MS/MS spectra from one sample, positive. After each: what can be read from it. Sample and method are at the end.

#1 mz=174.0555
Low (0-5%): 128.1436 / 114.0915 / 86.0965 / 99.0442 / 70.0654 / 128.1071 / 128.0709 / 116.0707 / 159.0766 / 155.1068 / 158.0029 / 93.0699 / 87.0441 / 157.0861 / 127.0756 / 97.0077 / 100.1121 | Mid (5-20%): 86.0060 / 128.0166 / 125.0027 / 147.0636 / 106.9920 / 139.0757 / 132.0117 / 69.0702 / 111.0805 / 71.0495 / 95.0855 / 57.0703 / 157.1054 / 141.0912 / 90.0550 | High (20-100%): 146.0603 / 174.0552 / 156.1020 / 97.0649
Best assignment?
Ion formula C10H8NO2+; adduct and structure open. A better scan would help confirm this. Retention time: 1.3 min.

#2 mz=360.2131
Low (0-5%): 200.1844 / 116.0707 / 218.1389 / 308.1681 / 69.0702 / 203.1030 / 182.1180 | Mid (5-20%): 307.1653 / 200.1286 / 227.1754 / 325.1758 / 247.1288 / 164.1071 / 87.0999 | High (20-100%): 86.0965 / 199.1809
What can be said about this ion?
Tentatively Leu-Leu-Asp, CC(C)CC(N)C(=O)NC(CC(C)C)C(=O)NC(CC(=O)O)C(=O)O or a related isomer (C16H29N3O6, [M+H]+). Retention time: 1.3 min.
Chance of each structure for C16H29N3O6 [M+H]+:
  Leu-Leu-Asp, CC(C)CC(N)C(=O)NC(CC(C)C)C(=O)NC(CC(=O)O)C(=O)O (0.30)
  Leu-Ile-Asp, CCC(C)C(NC(=O)C(N)CC(C)C)C(=O)NC(CC(=O)O)C(=O)O (0.07)
  Ile-Leu-Asp, CCC(C)C(N)C(=O)NC(CC(C)C)C(=O)NC(CC(=O)O)C(=O)O (0.05)
  Ile-Ile-Asp, CCC(C)C(N)C(=O)NC(C(=O)NC(CC(=O)O)C(=O)O)C(C)CC (0.05)
  other (0.53)
Assigned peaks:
  325.1758 C16H25N2O5+ (H2O + NH3 lost)
  307.1653 C16H23N2O4+ (2 H2O + NH3 lost)
  247.1288 C10H19N2O5+ (C6H11NO lost)
  227.1754 C12H23N2O2+ (C4H7NO4 lost)
  200.1286 C10H18NO3+ (C6H12N2O3 lost)
  199.1809 C11H23N2O+ (C5H7NO5 lost)
  164.1071 C10H14NO+ (C6H16N2O5 lost)
  86.0965 C5H12N+

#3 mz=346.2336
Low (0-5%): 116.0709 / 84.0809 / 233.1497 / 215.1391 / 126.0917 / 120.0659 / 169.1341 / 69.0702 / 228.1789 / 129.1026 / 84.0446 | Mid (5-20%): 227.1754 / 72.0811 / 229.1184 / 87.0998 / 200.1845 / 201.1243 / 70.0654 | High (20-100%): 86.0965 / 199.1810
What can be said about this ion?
Tentatively Leu-Leu-Thr, CC(C)CC(N)C(=O)NC(CC(C)C)C(=O)NC(C(=O)O)C(C)O or a related isomer (C16H31N3O5, [M+H]+). Likely class: Polypeptides. Retention time: 1.3 min.
Assigned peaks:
  229.1184 C10H17N2O4+ (C6H15NO lost)
  227.1754 C12H23N2O2+ (C4H9NO3 lost)
  201.1243 C9H17N2O3+ (C7H15NO2 lost)
  199.1810 C11H23N2O+ (C5H9NO4 lost)
  116.0709 C5H10NO2+
  86.0965 C5H12N+
  84.0809 C5H10N+
  72.0811 C4H10N+
  70.0654 C4H8N+

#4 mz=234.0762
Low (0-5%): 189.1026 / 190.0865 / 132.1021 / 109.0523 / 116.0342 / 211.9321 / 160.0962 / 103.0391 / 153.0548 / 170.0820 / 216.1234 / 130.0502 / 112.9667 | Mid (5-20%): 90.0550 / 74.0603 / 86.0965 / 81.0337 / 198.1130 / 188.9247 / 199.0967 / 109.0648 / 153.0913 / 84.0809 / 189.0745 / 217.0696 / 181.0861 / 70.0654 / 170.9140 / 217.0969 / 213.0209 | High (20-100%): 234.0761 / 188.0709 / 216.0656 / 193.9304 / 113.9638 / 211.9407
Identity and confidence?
Tentative composition C12H12NO4+. This spectrum alone may not be enough to confirm it. Retention time: 1.3 min.

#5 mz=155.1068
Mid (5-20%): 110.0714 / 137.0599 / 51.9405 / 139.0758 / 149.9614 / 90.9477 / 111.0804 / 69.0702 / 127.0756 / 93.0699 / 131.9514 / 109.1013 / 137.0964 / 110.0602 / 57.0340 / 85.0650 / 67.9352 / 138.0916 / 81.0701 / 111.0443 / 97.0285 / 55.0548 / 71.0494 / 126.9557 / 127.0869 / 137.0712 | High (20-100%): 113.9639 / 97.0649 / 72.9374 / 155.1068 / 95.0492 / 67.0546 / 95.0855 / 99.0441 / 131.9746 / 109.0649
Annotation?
Likely formula C9H14O2 ([M+H]+, ion C9H15O2+). Retention time: 1.3 min.
Assigned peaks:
  155.1068 precursor
  139.0758 C8H11O2+ (CH4 lost)
  137.0964 C9H13O+ (H2O lost)
  127.0756 C7H11O2+ (C2H4 lost)
  111.0804 C7H11O+ (C2H4O lost)
  111.0443 C6H7O2+ (C3H8 lost)
  109.1013 C8H13+ (CH2O2 lost)
  109.0649 C7H9O+ (C2H6O lost)
  99.0441 C5H7O2+ (C4H8 lost)
  97.0649 C6H9O+ (C3H6O lost)
  97.0285 C5H5O2+ (C4H10 lost)
  95.0855 C7H11+ (C2H4O2 lost)
  95.0492 C6H7O+ (C3H8O lost)
  93.0699 C7H9+ (C2H6O2 lost)
  85.0650 C5H9O+ (C4H6O lost)
  81.0701 C6H9+ (C3H6O2 lost)
  71.0494 C4H7O+ (C5H8O lost)
  69.0702 C5H9+ (C4H6O2 lost)
  67.0546 C5H7+ (C4H8O2 lost)
  57.0340 C3H5O+ (C6H10O lost)
  55.0548 C4H7+ (C5H8O2 lost)

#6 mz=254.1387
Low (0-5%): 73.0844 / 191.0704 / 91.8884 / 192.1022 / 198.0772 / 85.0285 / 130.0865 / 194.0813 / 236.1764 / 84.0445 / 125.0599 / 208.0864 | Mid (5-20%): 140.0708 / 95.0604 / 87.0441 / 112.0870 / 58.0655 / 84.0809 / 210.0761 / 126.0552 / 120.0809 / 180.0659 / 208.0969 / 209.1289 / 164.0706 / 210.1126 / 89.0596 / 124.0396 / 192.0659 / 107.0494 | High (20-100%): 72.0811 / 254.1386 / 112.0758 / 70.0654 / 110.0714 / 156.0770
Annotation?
Tentative composition C13H20NO4+. Retention time: 1.3 min.
Assigned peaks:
  254.1386 precursor
  210.1126 C11H16NO3+ (C2H4O lost)
  210.0761 C10H12NO4+ (C3H8 lost)
  208.0969 C11H14NO3+ (C2H6O lost)
  198.0772 C9H12NO4+ (C4H8 lost)
  194.0813 C10H12NO3+ (C3H8O lost)
  192.1022 C11H14NO2+ (C2H6O2 lost)
  192.0659 C10H10NO3+ (C3H10O lost)
  191.0704 C11H11O3+ (C2H9NO lost)
  180.0659 C9H10NO3+ (C4H10O lost)
  164.0706 C9H10NO2+ (C4H10O2 lost)
  140.0708 C7H10NO2+ (C6H10O2 lost)
  130.0865 C6H12NO2+ (C7H8O2 lost)
  126.0552 C6H8NO2+ (C7H12O2 lost)
  124.0396 C6H6NO2+ (C7H14O2 lost)
  120.0809 C8H10N+ (C5H10O4 lost)
  112.0758 C6H10NO+ (C7H10O3 lost)
  107.0494 C7H7O+ (C6H13NO3 lost)
  89.0596 C4H9O2+ (C9H11NO2 lost)
  87.0441 C4H7O2+ (C9H13NO2 lost)
  85.0285 C4H5O2+ (C9H15NO2 lost)
  84.0809 C5H10N+ (C8H10O4 lost)
  84.0445 C4H6NO+ (C9H14O3 lost)
  72.0811 C4H10N+ (C9H10O4 lost)
  70.0654 C4H8N+ (C9H12O4 lost)
  58.0655 C3H8N+ (C10H12O4 lost)

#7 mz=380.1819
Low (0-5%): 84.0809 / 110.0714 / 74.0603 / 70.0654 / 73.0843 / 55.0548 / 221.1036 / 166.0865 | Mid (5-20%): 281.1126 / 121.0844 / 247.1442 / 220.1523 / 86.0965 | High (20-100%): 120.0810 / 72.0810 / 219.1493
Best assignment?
Tentatively Val-Phe-Asp, CC(C)C(N)C(=O)NC(Cc1ccccc1)C(=O)NC(CC(=O)O)C(=O)O or a related isomer (C18H25N3O6, [M+H]+). Likely class: Polypeptides. Retention time: 1.3 min.
Chance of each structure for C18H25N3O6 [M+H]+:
  Val-Phe-Asp, CC(C)C(N)C(=O)NC(Cc1ccccc1)C(=O)NC(CC(=O)O)C(=O)O (0.62)
  other (0.38)
Assigned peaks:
  281.1126 C13H17N2O5+ (C5H9NO lost)
  247.1442 C14H19N2O2+ (C4H7NO4 lost)
  219.1493 C13H19N2O+ (C5H7NO5 lost)
  120.0810 C8H10N+
  110.0714 C5H8N3+
  86.0965 C5H12N+
  84.0809 C5H10N+
  72.0810 C4H10N+

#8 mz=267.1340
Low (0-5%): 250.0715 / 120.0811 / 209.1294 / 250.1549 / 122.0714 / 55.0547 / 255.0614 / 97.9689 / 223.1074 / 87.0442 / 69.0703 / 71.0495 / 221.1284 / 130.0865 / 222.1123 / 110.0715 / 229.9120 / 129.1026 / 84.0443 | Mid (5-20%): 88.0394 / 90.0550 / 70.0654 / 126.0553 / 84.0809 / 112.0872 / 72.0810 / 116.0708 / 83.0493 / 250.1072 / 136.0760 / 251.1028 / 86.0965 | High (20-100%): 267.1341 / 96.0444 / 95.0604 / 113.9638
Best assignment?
Tentative composition C13H19N2O4+. Retention time: 1.3 min.
Assigned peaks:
  267.1341 precursor
  251.1028 C12H15N2O4+ (CH4 lost)
  250.1072 C13H16NO4+ (NH3 lost)
  223.1074 C11H15N2O3+ (C2H4O lost)
  222.1123 C12H16NO3+ (CH3NO lost)
  221.1284 C12H17N2O2+ (CH2O2 lost)
  209.1294 C11H17N2O2+ (C2H2O2 lost)
  136.0760 C8H10NO+ (C5H9NO3 lost)
  130.0865 C6H12NO2+ (C7H7NO2 lost)
  129.1026 C6H13N2O+ (C7H6O3 lost)
  126.0553 C6H8NO2+ (C7H11NO2 lost)
  120.0811 C8H10N+ (C5H9NO4 lost)
  116.0708 C5H10NO2+ (C8H9NO2 lost)
  96.0444 C5H6NO+ (C8H13NO3 lost)
  95.0604 C5H7N2+ (C8H12O4 lost)
  90.0550 C3H8NO2+ (C10H11NO2 lost)
  88.0394 C3H6NO2+ (C10H13NO2 lost)
  87.0442 C4H7O2+ (C9H12N2O2 lost)
  86.0965 C5H12N+ (C8H7NO4 lost)
  84.0809 C5H10N+ (C8H9NO4 lost)
  84.0443 C4H6NO+ (C9H13NO3 lost)
  83.0493 C5H7O+ (C8H12N2O3 lost)
  72.0810 C4H10N+ (C9H9NO4 lost)
  71.0495 C4H7O+ (C9H12N2O3 lost)
  70.0654 C4H8N+ (C9H11NO4 lost)
  69.0703 C5H9+ (C8H10N2O4 lost)
  55.0547 C4H7+

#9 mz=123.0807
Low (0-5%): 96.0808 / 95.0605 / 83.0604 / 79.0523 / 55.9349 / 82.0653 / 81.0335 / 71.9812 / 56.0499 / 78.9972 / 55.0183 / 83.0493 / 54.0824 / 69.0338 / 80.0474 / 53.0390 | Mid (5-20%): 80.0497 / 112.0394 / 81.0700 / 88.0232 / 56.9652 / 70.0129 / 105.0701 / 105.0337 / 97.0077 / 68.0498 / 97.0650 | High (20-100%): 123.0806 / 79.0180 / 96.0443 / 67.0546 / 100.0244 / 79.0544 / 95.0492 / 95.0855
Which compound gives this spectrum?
Likely formula C8H10O ([M+H]+, ion C8H11O+). Retention time: 1.3 min.
Chance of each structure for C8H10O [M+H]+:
  2-Methylbenzyl alcohol, Cc1ccccc1CO (0.06)
  4-Ethylphenol, CCc1ccc(O)cc1 (0.03)
  1-Phenylethanol, CC(O)c1ccccc1 (0.03)
  other (0.88)
Assigned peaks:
  123.0806 precursor
  105.0701 C8H9+ (H2O lost)
  97.0650 C6H9O+ (C2H2 lost)
  95.0855 C7H11+ (CO lost)
  95.0492 C6H7O+ (C2H4 lost)
  83.0493 C5H7O+ (C3H4 lost)
  81.0700 C6H9+ (C2H2O lost)
  81.0335 C5H5O+ (C3H6 lost)
  79.0544 C6H7+ (C2H4O lost)
  79.0180 C5H3O+ (C3H8 lost)
  69.0338 C4H5O+ (C4H6 lost)
  67.0546 C5H7+ (C3H4O lost)
  55.0183 C3H3O+ (C5H8 lost)
  53.0390 C4H5+ (C4H6O lost)

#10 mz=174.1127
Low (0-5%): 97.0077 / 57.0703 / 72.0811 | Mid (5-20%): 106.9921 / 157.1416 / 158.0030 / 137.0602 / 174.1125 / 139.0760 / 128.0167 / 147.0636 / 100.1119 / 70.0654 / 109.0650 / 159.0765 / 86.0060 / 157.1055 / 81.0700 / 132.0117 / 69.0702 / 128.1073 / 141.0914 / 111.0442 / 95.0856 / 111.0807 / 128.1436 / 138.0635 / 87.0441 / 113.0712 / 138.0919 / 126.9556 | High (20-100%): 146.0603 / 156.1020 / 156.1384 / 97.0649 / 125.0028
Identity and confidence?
Ion formula C8H16NO3+; adduct and structure open. A better scan would help confirm this. Much of the strong signal is not assigned to this ion. Retention time: 1.4 min.

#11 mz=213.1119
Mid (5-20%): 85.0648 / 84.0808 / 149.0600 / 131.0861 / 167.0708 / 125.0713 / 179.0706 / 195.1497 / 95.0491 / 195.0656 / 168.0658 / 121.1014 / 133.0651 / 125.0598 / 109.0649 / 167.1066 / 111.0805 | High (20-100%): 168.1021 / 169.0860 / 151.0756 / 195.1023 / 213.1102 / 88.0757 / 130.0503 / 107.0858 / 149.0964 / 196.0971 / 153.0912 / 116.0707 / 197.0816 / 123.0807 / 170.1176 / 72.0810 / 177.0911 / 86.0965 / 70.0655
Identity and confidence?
Neutral losses: H2O to 195.1023, 2 H2O to 177.0911, C2H4O2 to 153.0912, CH2O2 + H2O to 149.0964. By mass alone: 168.0658 C8H10NO3+, 167.0708 C9H11O3+, 153.0912 C9H13O2+, 151.0756 C9H11O2+, 149.0964 C10H13O+, 125.0598 C7H9O2+, 123.0807 C8H11O+, 121.1014 C9H13+, 111.0805 C7H11O+, 109.0649 C7H9O+, 107.0858 C8H11+, 95.0491 C6H7O+, 88.0757 C4H10NO+, 85.0648 C5H9O+, 84.0808 C5H10N+, 72.0810 C4H10N+, 70.0655 C4H8N+. No formula scored well. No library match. Retention time: 1.4 min.

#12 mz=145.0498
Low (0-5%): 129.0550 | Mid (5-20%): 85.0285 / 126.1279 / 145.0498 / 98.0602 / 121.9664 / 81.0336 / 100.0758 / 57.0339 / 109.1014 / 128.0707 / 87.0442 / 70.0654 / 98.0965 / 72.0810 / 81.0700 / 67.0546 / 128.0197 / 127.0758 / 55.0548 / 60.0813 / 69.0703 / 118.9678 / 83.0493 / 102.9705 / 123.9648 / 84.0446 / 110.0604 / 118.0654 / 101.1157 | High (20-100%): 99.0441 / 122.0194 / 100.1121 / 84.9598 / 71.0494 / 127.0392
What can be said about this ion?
Neutral losses: H2O to 127.0392, CH2O2 to 99.0441, C2H4O2 to 85.0285, C2H2O3 to 71.0494. By mass alone: 127.0392 C6H7O3+, 110.0604 C6H8NO+, 99.0441 C5H7O2+, 87.0442 C4H7O2+, 85.0285 C4H5O2+, 84.0446 C4H6NO+, 83.0493 C5H7O+, 81.0336 C5H5O+, 71.0494 C4H7O+, 69.0703 C5H9+, 67.0546 C5H7+, 57.0339 C3H5O+, 55.0548 C4H7+. No formula scored well. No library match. Retention time: 1.4 min.

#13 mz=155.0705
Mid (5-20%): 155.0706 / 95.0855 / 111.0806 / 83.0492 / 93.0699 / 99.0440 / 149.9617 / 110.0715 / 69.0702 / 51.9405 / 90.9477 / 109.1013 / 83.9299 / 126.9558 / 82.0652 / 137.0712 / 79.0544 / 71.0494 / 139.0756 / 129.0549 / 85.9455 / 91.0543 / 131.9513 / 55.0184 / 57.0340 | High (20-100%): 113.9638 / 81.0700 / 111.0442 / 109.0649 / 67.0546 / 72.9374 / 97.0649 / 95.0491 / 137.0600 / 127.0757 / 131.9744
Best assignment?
Ion formula C8H11O3+; adduct and structure open. Retention time: 1.4 min.
Assigned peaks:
  155.0706 precursor
  137.0600 C8H9O2+ (H2O lost)
  129.0549 C6H9O3+ (C2H2 lost)
  127.0757 C7H11O2+ (CO lost)
  111.0806 C7H11O+ (CO2 lost)
  111.0442 C6H7O2+ (C2H4O lost)
  109.0649 C7H9O+ (CH2O2 lost)
  99.0440 C5H7O2+ (C3H4O lost)
  97.0649 C6H9O+ (C2H2O2 lost)
  95.0491 C6H7O+ (C2H4O2 lost)
  93.0699 C7H9+ (CH2O3 lost)
  91.0543 C7H7+ (CH2O2 + H2O lost)
  83.0492 C5H7O+ (C3H4O2 lost)
  81.0700 C6H9+ (C2H2O3 lost)
  79.0544 C6H7+ (C2H4O3 lost)
  71.0494 C4H7O+ (C4H4O2 lost)
  69.0702 C5H9+ (C3H2O3 lost)
  67.0546 C5H7+ (C3H4O3 lost)
  57.0340 C3H5O+ (C5H6O2 lost)
  55.0184 C3H3O+ (C5H8O2 lost)

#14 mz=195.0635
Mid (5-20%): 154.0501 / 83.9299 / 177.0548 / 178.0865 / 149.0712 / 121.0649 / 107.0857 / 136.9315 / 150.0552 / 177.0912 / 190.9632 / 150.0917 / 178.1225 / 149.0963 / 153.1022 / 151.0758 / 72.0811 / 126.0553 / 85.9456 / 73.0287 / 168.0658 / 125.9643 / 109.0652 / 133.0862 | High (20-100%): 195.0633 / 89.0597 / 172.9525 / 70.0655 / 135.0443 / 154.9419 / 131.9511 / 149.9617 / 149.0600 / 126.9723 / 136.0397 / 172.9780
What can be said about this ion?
By mass alone: 154.0501 C7H8NO3+, 126.0553 C6H8NO2+, 121.0649 C8H9O+, 109.0652 C7H9O+, 107.0857 C8H11+, 89.0597 C4H9O2+, 73.0287 C3H5O2+. No formula scored well. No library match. Retention time: 1.4 min.

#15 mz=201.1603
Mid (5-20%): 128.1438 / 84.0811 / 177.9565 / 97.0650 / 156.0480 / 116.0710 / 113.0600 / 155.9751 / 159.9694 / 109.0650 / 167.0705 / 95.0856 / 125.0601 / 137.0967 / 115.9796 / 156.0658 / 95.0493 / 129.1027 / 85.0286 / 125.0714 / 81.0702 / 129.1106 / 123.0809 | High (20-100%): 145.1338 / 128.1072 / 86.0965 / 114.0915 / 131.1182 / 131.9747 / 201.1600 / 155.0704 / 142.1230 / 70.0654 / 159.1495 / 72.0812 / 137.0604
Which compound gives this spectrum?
Likely formula C10H20N2O2 ([M+H]+, ion C10H21N2O2+). Retention time: 1.4 min.
Assigned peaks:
  201.1600 precursor
  159.1495 C8H19N2O+ (C2H2O lost)
  145.1338 C7H17N2O+ (C3H4O lost)
  142.1230 C8H16NO+ (C2H5NO lost)
  137.0967 C9H13O+ (CH8N2O lost)
  131.1182 C6H15N2O+ (C4H6O lost)
  129.1027 C6H13N2O+ (C4H8O lost)
  128.1438 C8H18N+ (C2H3NO2 lost)
  128.1072 C7H14NO+ (C3H7NO lost)
  123.0809 C8H11O+ (C2H10N2O lost)
  116.0710 C5H10NO2+ (C5H11N lost)
  114.0915 C6H12NO+ (C4H9NO lost)
  113.0600 C6H9O2+ (C4H12N2 lost)
  109.0650 C7H9O+ (C3H12N2O lost)
  97.0650 C6H9O+ (C4H12N2O lost)
  95.0856 C7H11+ (C3H10N2O2 lost)
  95.0493 C6H7O+ (C4H14N2O lost)
  86.0965 C5H12N+ (C5H9NO2 lost)
  85.0286 C4H5O2+ (C6H16N2 lost)
  84.0811 C5H10N+ (C5H11NO2 lost)
  81.0702 C6H9+ (C4H12N2O2 lost)
  72.0812 C4H10N+ (C6H11NO2 lost)
  70.0654 C4H8N+ (C6H13NO2 lost)

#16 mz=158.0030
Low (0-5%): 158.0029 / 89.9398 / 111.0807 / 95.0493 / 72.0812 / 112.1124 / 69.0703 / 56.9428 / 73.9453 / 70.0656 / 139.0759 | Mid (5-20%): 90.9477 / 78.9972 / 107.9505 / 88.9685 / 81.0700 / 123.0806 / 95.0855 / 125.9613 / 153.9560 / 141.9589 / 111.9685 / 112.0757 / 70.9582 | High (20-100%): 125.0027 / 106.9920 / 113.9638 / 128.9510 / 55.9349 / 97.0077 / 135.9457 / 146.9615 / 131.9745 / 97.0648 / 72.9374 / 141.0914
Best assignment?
Likely iron adduct ion: FeC5H10O2+. Retention time: 1.4 min.

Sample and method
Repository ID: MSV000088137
